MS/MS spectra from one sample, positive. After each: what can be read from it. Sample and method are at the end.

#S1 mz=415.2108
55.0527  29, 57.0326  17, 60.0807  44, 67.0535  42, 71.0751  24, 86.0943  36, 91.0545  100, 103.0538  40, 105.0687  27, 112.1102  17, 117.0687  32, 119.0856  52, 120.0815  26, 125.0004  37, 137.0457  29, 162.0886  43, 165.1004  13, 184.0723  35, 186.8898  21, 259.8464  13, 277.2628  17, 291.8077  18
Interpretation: By mass alone: 120.0815 C8H10N+, 119.0856 C9H11+, 103.0538 C8H7+, 91.0545 C7H7+, 67.0535 C5H7+, 60.0807 C3H10N+, 57.0326 C3H5O+. Possible markers: 120.0815 (phenylalanine immonium), 91.0545 (benzyl or tropylium). Elutes at 2.7 min.

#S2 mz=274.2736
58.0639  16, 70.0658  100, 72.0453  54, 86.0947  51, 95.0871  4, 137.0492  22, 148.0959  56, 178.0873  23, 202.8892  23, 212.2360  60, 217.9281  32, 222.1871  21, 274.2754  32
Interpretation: Ion formula C16H36NO2+; adduct and structure open. Elutes at 2.7 min.

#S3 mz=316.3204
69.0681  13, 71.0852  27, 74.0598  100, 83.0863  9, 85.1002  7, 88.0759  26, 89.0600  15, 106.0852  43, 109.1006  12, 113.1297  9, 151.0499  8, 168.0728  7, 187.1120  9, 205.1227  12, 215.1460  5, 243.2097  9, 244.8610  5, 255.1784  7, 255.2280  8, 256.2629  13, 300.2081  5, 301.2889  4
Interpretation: Ion formula probably C19H42NO2+. Elutes at 2.7 min.
Fragment ions: 71.0852 C5H11+; 74.0598 C3H8NO+; 83.0863 C6H11+; 85.1002 C6H13+; 88.0759 C4H10NO+; 109.1006 C8H13+; 256.2629 C16H34NO+ loss of C3H8O
Ranked candidates for C19H38O2 [M+NH4]+: FA 19:0, CCCCCCCCCCCCCCCCCCC(=O)O: 30%; Methyl stearate, CCCCCCCCCCCCCCCCCC(=O)OC: 4%; other: 66%

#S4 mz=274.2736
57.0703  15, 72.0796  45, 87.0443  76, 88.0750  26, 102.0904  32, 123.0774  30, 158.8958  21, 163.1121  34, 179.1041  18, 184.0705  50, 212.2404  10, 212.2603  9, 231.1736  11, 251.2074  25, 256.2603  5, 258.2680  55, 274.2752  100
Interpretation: By mass alone: 88.0750 C4H10NO+, 57.0703 C4H9+. Elutes at 2.7 min.

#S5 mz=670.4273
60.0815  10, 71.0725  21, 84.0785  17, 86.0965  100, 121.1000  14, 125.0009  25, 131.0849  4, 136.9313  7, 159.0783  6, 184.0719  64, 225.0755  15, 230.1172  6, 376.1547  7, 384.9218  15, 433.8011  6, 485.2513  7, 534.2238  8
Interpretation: By mass alone: 86.0965 C5H12N+, 60.0815 C3H10N+. Elutes at 2.7 min.

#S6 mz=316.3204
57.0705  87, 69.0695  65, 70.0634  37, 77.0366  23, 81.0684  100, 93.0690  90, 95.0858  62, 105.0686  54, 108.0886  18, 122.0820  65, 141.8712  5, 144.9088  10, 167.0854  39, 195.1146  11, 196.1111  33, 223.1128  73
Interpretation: Ion formula probably C19H42NO2+. A better scan would help confirm this. Elutes at 2.7 min.

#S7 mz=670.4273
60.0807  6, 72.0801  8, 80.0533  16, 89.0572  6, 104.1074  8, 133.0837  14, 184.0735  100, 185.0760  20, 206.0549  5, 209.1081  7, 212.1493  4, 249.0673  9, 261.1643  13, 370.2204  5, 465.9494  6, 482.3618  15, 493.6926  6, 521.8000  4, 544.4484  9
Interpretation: By mass alone: 104.1074 C5H14NO+, 72.0801 C4H10N+, 60.0807 C3H10N+. Elutes at 2.7 min.

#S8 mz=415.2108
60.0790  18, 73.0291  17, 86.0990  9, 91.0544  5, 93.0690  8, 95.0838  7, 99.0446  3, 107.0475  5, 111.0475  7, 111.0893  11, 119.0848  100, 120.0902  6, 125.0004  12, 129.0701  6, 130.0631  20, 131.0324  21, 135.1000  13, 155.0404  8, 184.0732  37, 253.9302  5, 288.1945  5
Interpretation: By mass alone: 129.0701 C10H9+, 119.0848 C9H11+, 93.0690 C7H9+, 73.0291 C3H5O2+. Elutes at 2.7 min.

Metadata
Organism: Tunicata
Instrument: 6545 Q-TOF LC/MS
Preparation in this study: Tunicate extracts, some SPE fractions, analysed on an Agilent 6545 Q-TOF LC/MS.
Material: tunicate
Method: Agilent 6545 Q-TOF LC/MS
Dataset: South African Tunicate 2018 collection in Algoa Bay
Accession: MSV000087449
